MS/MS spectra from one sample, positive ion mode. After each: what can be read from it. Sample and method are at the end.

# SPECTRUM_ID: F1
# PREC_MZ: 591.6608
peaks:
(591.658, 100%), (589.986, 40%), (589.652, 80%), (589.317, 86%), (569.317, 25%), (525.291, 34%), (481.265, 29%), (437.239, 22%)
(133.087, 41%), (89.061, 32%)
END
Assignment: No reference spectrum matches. Formula: undetermined. Small ions: 89.061 C4H9O2+. Elutes at 4.8 min.

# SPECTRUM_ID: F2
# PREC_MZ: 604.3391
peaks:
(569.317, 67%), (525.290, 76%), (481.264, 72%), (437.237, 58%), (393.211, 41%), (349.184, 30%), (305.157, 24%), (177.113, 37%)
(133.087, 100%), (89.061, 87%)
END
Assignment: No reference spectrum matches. Formula: undetermined. Small ions: 89.061 C4H9O2+. Elutes at 4.8 min.

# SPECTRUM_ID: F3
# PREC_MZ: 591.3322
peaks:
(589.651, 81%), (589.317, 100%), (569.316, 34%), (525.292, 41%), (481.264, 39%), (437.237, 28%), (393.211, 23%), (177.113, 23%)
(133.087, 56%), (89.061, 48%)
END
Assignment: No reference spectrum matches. Formula: undetermined. Small ions: 89.061 C4H9O2+. Elutes at 4.8 min.

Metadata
Source: Mus musculus
Mass spectrometer: maXis
Study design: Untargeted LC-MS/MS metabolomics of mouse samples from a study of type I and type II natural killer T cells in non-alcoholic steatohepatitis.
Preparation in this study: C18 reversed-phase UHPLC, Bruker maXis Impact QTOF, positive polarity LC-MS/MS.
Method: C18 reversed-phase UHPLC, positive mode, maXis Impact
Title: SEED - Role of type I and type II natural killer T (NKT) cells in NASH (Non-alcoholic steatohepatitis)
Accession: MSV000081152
